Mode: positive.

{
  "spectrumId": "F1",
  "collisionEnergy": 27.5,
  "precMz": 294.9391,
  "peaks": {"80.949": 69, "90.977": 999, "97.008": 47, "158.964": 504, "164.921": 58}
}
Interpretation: Reads as inorganic or metal-containing ion. Estimated probability 0.80. Observed at 301 s.

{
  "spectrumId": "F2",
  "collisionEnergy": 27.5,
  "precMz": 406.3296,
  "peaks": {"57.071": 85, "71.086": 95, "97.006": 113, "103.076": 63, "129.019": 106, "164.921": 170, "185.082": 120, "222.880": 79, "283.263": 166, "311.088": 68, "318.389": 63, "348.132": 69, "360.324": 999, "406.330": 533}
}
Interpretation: Likely formula C23H45NO3 ([M+Na]+, ion C23H45NNaO3+). Another ion of the same compound would help confirm this. Estimated probability 0.78. The spectrum may be mixed. Observed at 305 s.

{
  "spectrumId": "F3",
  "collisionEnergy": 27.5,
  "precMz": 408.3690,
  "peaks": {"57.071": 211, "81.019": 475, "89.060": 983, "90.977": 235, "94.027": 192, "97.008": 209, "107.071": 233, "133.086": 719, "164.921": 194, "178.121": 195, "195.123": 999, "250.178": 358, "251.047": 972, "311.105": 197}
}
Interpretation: Peaks explained: 195.123 C8H19O5+, 107.071 C4H11O3+, 81.019 CH5O4+, 57.071 C4H9+. Tentative composition C22H50NO5+. Estimated probability 0.64. The spectrum may be mixed. Observed at 310 s.
Possible structures for C22H46O5 [M+NH4]+ (probability): 2-[2-[2-(2-tetradecoxyethoxy)ethoxy]ethoxy]ethanol, CCCCCCCCCCCCCCOCCOCCOCCOCCO 39%; CCCCCCCCCCCCC(C)OCCOCCOCCOCCO (in silico) 3%; not listed 58%

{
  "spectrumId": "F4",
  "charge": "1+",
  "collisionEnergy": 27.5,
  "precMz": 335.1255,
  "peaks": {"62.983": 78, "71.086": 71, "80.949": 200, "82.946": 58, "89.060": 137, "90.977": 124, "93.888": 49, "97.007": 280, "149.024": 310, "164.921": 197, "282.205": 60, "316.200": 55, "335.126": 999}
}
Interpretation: Composition C19H20NaO4+; not identified further. Another ion of the same compound would help confirm this. Observed at 310 s.

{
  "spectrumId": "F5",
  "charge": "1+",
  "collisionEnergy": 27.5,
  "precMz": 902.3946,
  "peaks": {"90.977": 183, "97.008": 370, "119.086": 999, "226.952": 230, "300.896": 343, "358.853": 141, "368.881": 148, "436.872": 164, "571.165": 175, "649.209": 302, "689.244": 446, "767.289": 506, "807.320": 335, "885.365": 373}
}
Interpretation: Tentative composition C53H62NO8P2+. Another ion of the same compound would help confirm this. Observed at 303 s.

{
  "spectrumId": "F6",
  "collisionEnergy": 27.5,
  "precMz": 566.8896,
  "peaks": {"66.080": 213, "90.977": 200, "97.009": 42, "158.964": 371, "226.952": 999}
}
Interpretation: Reads as inorganic or metal-containing ion. Estimated probability 0.80. Observed at 304 s.

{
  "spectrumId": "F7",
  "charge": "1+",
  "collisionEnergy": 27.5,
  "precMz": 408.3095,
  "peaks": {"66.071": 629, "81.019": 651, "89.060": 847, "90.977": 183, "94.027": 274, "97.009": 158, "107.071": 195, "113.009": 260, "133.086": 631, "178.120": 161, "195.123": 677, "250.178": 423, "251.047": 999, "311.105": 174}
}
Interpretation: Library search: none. Formula: undetermined. Fragments with one fitting formula: 133.086 C6H13O3+, 107.071 C4H11O3+, 89.060 C4H9O2+. The spectrum may be mixed. Observed at 307 s.

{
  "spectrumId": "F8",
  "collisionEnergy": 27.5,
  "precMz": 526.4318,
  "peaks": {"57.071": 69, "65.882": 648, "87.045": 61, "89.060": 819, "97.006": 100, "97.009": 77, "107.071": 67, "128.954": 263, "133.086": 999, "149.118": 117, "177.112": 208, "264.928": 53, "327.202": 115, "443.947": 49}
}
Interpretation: Assigned ions: 327.202 C14H31O8+, 149.118 C7H17O3+, 107.071 C4H11O3+, 57.071 C4H9+. Likely formula C27H56O8 ([M+NH4]+, ion C27H60NO8+). Likely class: Organooxygen compounds. Estimated probability 0.88. Observed at 313 s.
Possible structures for C27H56O8 [M+NH4]+ (probability): CCCCCCCCCCCCCOCCOCCOCCOCCOCCOCCOCCO 27%; CC(C)CCCCCCCCCCOCCOCCOCCOCCOCCOCCOCCO 7%; CCCCCCCCCCCC(C)OCCOCCOCCOCCOCCOCCOCCO (in silico) 4%; not listed 62%

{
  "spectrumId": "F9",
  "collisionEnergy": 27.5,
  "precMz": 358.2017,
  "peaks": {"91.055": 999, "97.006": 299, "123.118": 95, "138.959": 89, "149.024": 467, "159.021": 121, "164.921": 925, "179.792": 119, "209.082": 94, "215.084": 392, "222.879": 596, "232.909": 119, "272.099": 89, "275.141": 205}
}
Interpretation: Tentative composition C21H28NO4+. This spectrum alone may not be enough to confirm it. Some main peaks are unassigned, so the spectrum may be mixed. Observed at 306 s.

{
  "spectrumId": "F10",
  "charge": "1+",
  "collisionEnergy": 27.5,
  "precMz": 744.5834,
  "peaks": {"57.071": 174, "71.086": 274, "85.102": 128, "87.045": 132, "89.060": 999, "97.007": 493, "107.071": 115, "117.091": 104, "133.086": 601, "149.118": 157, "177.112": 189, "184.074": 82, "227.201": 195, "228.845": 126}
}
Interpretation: Main product ions: 133.086 C6H13O3+, 89.060 C4H9O2+. Tentatively CCCCCCCCCCCCCCCCOCCOCCOCCOCCOCCOCCOCCOCCOCCOCCOCCO or a related isomer (C38H78O12, [M+NH4]+). Estimated probability 0.52. Observed at 302 s.
Possible structures for C38H78O12 [M+NH4]+ (probability): CCCCCCCCCCCCCCCCOCCOCCOCCOCCOCCOCCOCCOCCOCCOCCOCCO 38%; CCCCCCCCCCOCCOCCOCCOCCOCCOCCOCCOCCOCCOCCOCCOCCCCCC 8%; not listed 54%

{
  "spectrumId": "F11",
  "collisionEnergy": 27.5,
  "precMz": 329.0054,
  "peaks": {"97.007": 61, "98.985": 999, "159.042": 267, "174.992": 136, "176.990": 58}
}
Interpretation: Tentative composition C9H19Cl3O4P+. What was isolated is the M+2 isotope of that ion. Observed at 309 s.

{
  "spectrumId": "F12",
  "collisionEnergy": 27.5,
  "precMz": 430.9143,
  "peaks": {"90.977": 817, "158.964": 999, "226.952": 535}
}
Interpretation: Reads as salt cluster ion (C6H6O12Na7+). Estimated probability 0.84. The spectrum may be mixed. Observed at 309 s.

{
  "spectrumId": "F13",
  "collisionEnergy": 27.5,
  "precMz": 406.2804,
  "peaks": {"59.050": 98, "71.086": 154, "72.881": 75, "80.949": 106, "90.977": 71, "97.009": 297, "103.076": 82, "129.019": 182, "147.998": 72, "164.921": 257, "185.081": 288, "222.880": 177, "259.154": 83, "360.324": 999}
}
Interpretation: Fragment formulas: 185.081 C9H13O4+, 129.019 C5H5O4+, 71.086 C5H11+, 59.050 C3H7O+. Tentative composition C20H40NO7+. Some main peaks are unassigned, so the spectrum may be mixed. The spectrum may be mixed. Observed at 312 s.

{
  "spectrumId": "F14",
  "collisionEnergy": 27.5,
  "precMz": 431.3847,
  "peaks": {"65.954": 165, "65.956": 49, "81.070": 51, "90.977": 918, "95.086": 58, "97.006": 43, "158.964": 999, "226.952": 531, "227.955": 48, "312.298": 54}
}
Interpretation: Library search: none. Formula: undetermined. Fragments with one fitting formula: 95.086 C7H11+, 81.070 C6H9+. The spectrum may be mixed. Observed at 306 s.

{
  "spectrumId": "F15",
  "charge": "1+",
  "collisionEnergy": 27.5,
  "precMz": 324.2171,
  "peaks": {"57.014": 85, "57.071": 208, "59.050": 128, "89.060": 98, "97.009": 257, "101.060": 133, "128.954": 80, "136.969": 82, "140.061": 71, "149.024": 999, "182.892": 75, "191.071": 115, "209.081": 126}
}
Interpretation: Main product ions: 149.024 C8H5O3+, 101.060 C5H9O2+, 59.050 C3H7O+, 57.071 C4H9+. Likely formula C18H26O4 ([M+NH4]+, ion C18H30NO4+). Likely class: Benzene and substituted derivatives. Estimated probability 0.73. Observed at 306 s.
Possible structures for C18H26O4 [M+NH4]+ (probability): 2-O-heptyl 1-O-propyl benzene-1,2-dicarboxylate, CCCCCCCOC(=O)c1ccccc1C(=O)OCCC 16%; CCCOC(=O)c1ccccc1C(=O)OC(C(C)C)C(C)C 6%; 4-O-heptyl 1-O-propyl benzene-1,4-dicarboxylate, CCCCCCCOC(=O)c1ccc(C(=O)OCCC)cc1 5%; 3-O-heptyl 1-O-propyl benzene-1,3-dicarboxylate, CCCCCCCOC(=O)c1cccc(C(=O)OCCC)c1 3%; not listed 70%

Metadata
Organism: Homo sapiens
Instrument: Thermo Q Exactive Orbitrap
Time: day 6
Extract: ACN phase
Material: Adipocyte spheroids
Strain: TERT-hWA
Treatment: adipogenic differentiation cocktail
Method: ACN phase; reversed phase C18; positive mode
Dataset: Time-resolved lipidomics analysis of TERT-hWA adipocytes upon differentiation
